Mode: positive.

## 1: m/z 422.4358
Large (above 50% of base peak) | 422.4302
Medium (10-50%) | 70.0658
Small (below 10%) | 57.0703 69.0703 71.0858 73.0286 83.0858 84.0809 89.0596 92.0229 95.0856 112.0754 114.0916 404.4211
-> Formula candidates: C28H56NO+ 0.76. If right, neutral C28H55NO, [M+H]+. Assuming C28H56NO+: fragments: 114.0916 C6H12NO+, 112.0754 C6H10NO+, 95.0856 C7H11+, 84.0809 C5H10N+, 83.0858 C6H11+, 71.0858 C5H11+, 70.0658 C4H8N+, 69.0703 C5H9+, 57.0703 C4H9+. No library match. Eluted at 8.4 min.

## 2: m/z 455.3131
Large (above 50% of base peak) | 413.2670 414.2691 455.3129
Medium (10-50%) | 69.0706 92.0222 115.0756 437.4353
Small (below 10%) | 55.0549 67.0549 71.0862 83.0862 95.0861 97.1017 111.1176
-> Best ion formula, uncertain: C27H44NaO4+. This scan alone may not settle the call. Estimated probability 0.69. Eluted at 8.4 min.
Assigned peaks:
  455.3129 = C27H44NaO4+ (precursor)
  413.2670 = C24H38NaO4+ loss of C3H6
  115.0756 = C6H11O2+
  111.1176 = C8H15+
  97.1017 = C7H13+
  95.0861 = C7H11+
  83.0862 = C6H11+
  71.0862 = C5H11+
  69.0706 = C5H9+
  67.0549 = C5H7+
  55.0549 = C4H7+

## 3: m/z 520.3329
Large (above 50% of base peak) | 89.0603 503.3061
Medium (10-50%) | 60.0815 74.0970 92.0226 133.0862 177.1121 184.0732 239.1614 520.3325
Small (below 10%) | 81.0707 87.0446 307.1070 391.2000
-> [M+NH4]+ of C22H46O12, probably undecaethylene glycol, OCCOCCOCCOCCOCCOCCOCCOCCOCCOCCOCCO. Estimated probability 0.83. Eluted at 8.5 min.
Possible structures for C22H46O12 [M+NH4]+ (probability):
  undecaethylene glycol, OCCOCCOCCOCCOCCOCCOCCOCCOCCOCCOCCO, p=83%
  not listed, p=17%
Assigned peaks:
  520.3325 = C22H50NO12+ (precursor)
  184.0732 = C9H12O4+•
  177.1121 = C8H17O4+ from *CCOCCOCCOCCO
  133.0862 = C6H13O3+ from *CCOCCOCCO
  89.0603 = C4H9O2+ from *CCOCCO
  87.0446 = C4H7O2+
  81.0707 = C6H9+

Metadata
Organism: Homo sapiens
Instrument: Q-Exactive MS
Study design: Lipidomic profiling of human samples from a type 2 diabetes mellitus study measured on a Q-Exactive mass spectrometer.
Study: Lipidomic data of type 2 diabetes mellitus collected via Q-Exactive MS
